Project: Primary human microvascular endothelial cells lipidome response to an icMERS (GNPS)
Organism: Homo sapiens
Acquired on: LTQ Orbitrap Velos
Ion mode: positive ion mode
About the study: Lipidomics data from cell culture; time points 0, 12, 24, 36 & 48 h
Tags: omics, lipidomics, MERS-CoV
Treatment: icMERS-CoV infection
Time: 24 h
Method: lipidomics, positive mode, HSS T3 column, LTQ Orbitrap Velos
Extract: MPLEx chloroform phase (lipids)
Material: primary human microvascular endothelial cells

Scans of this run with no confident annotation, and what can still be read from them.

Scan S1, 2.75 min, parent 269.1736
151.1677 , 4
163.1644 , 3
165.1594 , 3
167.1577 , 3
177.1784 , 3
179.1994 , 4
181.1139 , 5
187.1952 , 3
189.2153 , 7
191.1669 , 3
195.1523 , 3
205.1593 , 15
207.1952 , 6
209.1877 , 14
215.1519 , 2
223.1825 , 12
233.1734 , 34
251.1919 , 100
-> Ion formula C15H25O4+; adduct and structure open. This scan alone may not settle the call. Much of the strong signal is not assigned to this ion.

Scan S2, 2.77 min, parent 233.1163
121.0281 , 7 (C7H5O2+)
149.0594 , 100 (C9H9O2+ (C5H8O lost))
177.0907 , 3
205.1219 , 88 (C13H17O2+ (CO lost))
233.1169 , 18 (precursor)
-> Tentatively 5-(4-ethoxyphenyl)-3-methyl-5-oxopentanoic acid, CCOc1ccc(C(=O)CC(C)CC(=O)O)cc1 or a related isomer (C14H18O4, [M+H-H2O]+). Class: Organooxygen compounds.
Chance of each structure for C14H18O4 [M+H-H2O]+: 5-(4-ethoxyphenyl)-3-methyl-5-oxopentanoic acid, CCOc1ccc(C(=O)CC(C)CC(=O)O)cc1 (30%); other (70%)

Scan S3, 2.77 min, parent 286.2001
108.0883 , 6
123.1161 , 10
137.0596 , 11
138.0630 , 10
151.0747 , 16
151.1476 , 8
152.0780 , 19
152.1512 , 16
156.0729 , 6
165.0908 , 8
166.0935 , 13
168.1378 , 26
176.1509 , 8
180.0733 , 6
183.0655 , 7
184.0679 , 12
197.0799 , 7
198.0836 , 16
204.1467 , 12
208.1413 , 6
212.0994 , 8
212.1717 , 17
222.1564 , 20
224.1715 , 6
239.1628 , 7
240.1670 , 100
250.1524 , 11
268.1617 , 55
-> Ion formula probably C15H28NO4+. This scan alone may not settle the call. Much of the strong signal is not assigned to this ion.

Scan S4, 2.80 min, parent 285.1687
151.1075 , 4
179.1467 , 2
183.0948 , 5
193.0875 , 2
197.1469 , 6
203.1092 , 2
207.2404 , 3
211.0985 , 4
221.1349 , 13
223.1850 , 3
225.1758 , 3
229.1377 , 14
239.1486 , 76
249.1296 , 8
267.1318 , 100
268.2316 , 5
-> Ion formula C15H25O5+; adduct and structure open. This scan alone may not settle the call. Much of the strong signal is not assigned to this ion.

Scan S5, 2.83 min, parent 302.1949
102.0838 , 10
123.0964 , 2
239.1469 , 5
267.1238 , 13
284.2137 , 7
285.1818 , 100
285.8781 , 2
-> Ion formula C15H28NO5+; adduct and structure open. Another ion of the same compound would help confirm this. Much of the strong signal is not assigned to this ion.

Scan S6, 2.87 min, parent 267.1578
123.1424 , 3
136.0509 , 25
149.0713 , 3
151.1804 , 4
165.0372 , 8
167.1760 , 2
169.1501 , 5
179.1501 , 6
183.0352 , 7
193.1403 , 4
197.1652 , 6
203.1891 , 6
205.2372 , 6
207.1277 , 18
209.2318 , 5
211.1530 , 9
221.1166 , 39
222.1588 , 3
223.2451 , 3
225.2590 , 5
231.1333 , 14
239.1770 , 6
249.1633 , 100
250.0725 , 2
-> Ion formula probably C15H23O4+. Much of the strong signal is not assigned to this ion.

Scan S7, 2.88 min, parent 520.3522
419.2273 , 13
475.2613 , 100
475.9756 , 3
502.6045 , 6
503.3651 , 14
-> Ion formula probably C30H51NO4P+. This scan alone may not settle the call. Much of the strong signal is not assigned to this ion.

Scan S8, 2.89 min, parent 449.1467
109.1009 , 2
260.9909 , 9 (C5H11O8P2+)
337.0225 , 50 (C11H15O8P2+)
393.0849 , 100 (C15H23O8P2+ (C4H8 lost))
449.1480 , 19 (precursor)
-> Ion formula probably C19H31O8P2+. This scan alone may not settle the call.
Chance of each structure for C19H30O8P2 [M+H]+: CC(C)(C)c1ccc(OP2(=O)OCC3(COP(=O)(O)OC3)CO2)c(C(C)(C)C)c1 (32%); other (68%)

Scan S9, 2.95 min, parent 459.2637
291.0770 , 36 (C15H16O4P+)
347.1395 , 88 (C19H24O4P+)
403.2022 , 100 (C23H32O4P+ (C4H8 lost))
459.2646 , 9 (precursor)
-> Ion formula probably C27H40O4P+.

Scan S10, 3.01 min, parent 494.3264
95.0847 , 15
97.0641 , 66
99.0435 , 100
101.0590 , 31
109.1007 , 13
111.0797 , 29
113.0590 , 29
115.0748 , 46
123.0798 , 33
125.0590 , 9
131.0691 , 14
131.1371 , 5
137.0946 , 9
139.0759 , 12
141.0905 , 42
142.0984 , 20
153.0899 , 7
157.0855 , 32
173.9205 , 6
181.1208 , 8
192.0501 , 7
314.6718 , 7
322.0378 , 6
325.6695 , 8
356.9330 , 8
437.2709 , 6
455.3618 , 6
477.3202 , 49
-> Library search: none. No confident formula. Low-mass fragments fit 157.0855 C8H13O3+, 141.0905 C8H13O2+, 125.0590 C7H9O2+, 123.0798 C8H11O+, 115.0748 C6H11O2+, 113.0590 C6H9O2+, 111.0797 C7H11O+, 109.1007 C8H13+, 101.0590 C5H9O2+, 99.0435 C5H7O2+, 97.0641 C6H9O+, 95.0847 C7H11+.

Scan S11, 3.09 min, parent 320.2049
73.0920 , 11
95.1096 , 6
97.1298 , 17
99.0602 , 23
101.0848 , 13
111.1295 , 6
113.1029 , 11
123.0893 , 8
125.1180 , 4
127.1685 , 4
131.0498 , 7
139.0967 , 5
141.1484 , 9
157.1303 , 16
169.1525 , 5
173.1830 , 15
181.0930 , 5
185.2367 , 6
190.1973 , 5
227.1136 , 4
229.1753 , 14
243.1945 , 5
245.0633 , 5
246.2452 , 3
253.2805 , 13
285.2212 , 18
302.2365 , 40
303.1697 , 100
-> Ion formula probably C15H30NO6+. This scan alone may not settle the call. Much of the strong signal is not assigned to this ion.

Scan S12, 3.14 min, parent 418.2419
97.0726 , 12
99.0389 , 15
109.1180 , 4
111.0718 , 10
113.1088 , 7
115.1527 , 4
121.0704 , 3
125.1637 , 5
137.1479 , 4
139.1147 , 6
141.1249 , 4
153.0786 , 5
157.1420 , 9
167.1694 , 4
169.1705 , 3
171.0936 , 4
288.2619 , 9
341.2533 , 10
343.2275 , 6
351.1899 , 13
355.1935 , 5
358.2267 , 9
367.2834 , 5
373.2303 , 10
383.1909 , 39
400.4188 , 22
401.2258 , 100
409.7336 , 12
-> Ion formula C20H36NO8+; adduct and structure open. This scan alone may not settle the call. Much of the strong signal is not assigned to this ion.

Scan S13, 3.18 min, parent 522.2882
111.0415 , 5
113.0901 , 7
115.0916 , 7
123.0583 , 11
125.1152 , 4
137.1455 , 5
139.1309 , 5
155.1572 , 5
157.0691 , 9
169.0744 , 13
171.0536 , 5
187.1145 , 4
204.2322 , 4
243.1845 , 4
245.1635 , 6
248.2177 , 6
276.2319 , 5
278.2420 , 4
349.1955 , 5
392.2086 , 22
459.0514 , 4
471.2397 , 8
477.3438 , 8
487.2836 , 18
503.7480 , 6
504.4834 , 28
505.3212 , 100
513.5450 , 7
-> Ion formula probably C24H44NO11+. This scan alone may not settle the call. Much of the strong signal is not assigned to this ion.

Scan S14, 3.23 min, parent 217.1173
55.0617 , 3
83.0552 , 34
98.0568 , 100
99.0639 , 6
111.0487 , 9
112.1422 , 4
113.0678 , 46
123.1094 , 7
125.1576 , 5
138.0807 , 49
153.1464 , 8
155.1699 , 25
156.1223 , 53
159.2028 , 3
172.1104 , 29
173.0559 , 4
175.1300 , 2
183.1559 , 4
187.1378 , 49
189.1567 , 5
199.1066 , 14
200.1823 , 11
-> Ion formula probably C9H17N2O4+. Much of the strong signal is not assigned to this ion.

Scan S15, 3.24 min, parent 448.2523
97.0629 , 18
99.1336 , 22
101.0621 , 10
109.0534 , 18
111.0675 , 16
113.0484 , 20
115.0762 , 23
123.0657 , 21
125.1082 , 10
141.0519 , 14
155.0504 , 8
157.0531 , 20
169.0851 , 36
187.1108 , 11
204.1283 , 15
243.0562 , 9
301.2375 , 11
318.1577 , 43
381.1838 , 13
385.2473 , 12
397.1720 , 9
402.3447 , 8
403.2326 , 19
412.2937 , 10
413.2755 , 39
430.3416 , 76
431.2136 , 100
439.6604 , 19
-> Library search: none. No confident formula. Losses from the precursor: CH3NO to 403.2326. Low-mass fragments fit 123.0657 C5H7N4+.
